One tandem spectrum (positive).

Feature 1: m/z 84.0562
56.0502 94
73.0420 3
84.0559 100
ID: Ion formula probably C3H6N3+. A better scan would help confirm this. It comes off at 242 s.

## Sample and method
Acquired on: Q Exactive Plus
Material: backyard soil
Extract: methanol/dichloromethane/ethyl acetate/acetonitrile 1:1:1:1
Setting: city: Blue Springs
Method: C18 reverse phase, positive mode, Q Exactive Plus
State: MO
Dataset: Universtiy of Oklahoma USA soils 2019
Accession: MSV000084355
